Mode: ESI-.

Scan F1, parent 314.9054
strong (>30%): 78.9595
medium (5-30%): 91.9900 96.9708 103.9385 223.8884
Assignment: Likely inorganic or metal-containing ion. (p = 0.65). RT = 12.9 min Energy setting: 53.

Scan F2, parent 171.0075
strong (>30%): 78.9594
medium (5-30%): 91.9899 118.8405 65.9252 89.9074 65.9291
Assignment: Likely inorganic or metal-containing ion. (p = 0.65). RT = 12.9 min Energy setting: 53.

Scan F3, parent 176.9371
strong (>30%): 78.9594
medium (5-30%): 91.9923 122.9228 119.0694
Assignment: Likely inorganic or metal-containing ion. (p = 0.65). RT = 12.9 min Energy setting: 53.

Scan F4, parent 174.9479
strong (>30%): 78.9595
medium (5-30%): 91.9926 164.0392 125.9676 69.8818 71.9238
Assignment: Likely inorganic or metal-containing ion. (p = 0.65) The spectrum may be mixed. RT = 12.9 min Energy setting: 53.

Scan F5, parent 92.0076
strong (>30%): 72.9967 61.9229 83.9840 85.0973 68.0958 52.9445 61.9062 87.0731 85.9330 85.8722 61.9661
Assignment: Likely inorganic or metal-containing ion. (p = 0.65). RT = 13.2 min Energy setting: 53.

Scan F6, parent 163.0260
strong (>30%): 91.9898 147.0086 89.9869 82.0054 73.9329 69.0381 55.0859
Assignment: Best ion formula, uncertain: C6H3N4O2-. (p = 0.62). RT = 13.4 min Energy setting: 53.

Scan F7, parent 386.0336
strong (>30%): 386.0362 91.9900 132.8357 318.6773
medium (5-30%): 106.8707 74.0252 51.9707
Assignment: Likely inorganic or metal-containing ion. (p = 0.65). RT = 13.5 min Energy setting: 53.

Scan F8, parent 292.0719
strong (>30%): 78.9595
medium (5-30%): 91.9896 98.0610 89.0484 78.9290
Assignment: Likely Glycero-3-phosphocholine, C[N+](C)(C)CCOP(=O)([O-])OCC(O)CO (C8H20NO6P, [M+Cl]-). This scan alone may not settle the call. (p = 0.81). RT = 13.5 min Energy setting: 53.
Structure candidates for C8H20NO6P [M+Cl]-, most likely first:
0.81 Glycero-3-phosphocholine, C[N+](C)(C)CCOP(=O)([O-])OCC(O)CO
0.19 none of these
Annotated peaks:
98.0610: C5H8NO-

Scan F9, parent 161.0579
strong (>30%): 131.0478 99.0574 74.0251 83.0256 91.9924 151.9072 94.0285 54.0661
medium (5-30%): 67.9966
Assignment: Likely formula C5H10N2O4 ([M-H]-, ion C5H9N2O4-). RT = 13.6 min Energy setting: 53.

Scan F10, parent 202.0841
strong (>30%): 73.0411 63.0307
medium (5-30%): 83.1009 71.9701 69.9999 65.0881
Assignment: Neutral losses: C5H7NO3 to 73.0411. Low-mass fragments fit 73.0411 C2H5N2O-. No confident formula. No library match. RT = 13.7 min Energy setting: 53.

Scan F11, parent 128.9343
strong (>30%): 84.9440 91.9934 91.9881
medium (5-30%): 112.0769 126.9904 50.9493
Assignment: Neutral losses: CO2 to 84.9440. No confident formula. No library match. The spectrum may be mixed. RT = 13.9 min Energy setting: 53.

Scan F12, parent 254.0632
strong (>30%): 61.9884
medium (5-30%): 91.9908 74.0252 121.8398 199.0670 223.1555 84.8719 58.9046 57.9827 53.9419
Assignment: Low-mass fragments fit 74.0252 C2H4NO2-. Ranked ion formulas (unconfirmed): C6H12N3O8- (45% of fragment height). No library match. RT = 13.9 min Energy setting: 53.

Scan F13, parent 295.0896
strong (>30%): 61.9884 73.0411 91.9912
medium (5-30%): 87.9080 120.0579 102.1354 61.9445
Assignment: Low-mass fragments fit 73.0411 C2H5N2O-. Ranked ion formulas (unconfirmed): C14H13F2N2O3- (66% of fragment height). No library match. RT = 14.0 min Energy setting: 53.

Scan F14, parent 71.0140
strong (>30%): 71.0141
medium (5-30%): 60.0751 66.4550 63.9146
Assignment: Best ion formula, uncertain: C3H3O2-. This scan alone may not settle the call. RT = 14.1 min Energy setting: 53.

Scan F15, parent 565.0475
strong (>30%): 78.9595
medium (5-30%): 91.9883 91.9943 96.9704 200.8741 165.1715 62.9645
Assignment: [M-H]- of C15H24N2O17P2; a weak lead is Uridine diphosphate glucose, O=c1nc(O)ccn1C1OC(COP(=O)(O)OP(=O)(O)OC2OC(CO)C(O)C(O)C2O)C(O)C1O or something close to it. (p = 0.58). RT = 14.3 min Energy setting: 53.
Structure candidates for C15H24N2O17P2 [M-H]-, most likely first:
0.58 Uridine diphosphate glucose, O=c1nc(O)ccn1C1OC(COP(=O)(O)OP(=O)(O)OC2OC(CO)C(O)C(O)C2O)C(O)C1O
0.07 O=CC(O)C(O)C(O)C(CO)OP(=O)(OCC1OC(n2ccc(=O)[nH]c2=O)C(O)C1O)OP(=O)(O)O
0.05 O=c1ccn(C2OC(COP(=O)(O)OP(=O)(O)OC3OC(C(O)CO)C(O)C3O)C(O)C2O)c(=O)[nH]1
0.05 O=c1ccn(C2OC(COP(=O)(O)OP(=O)(O)OCC3(O)OC(CO)C(O)C3O)C(O)C2O)c(=O)[nH]1
0.04 O=c1ccn(C2OC(COP(=O)(O)OP(=O)(O)OC3C(O)C(O)C(O)C(O)C3O)C(O)C2O)c(=O)[nH]1
0.21 none of these
Annotated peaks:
78.9595: O3P-
96.9704: H2O4P-

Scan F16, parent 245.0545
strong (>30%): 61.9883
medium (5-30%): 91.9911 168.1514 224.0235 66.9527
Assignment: Ranked ion formulas (unconfirmed): C5H14N2O7P- (60% of fragment height). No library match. RT = 14.5 min Energy setting: 53.

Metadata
Organism or sample type: Mus musculus
Mass spectrometer: Thermo Q Exactive Orbitrap
Study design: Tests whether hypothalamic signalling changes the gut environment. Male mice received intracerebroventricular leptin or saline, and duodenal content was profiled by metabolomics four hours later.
Dose: 3 µg per mouse
Treatment: intracerebroventricular leptin
Time: 4 h after injection
Material: duodenum intestinal content
This injection: sample source: Intestinal content
Title: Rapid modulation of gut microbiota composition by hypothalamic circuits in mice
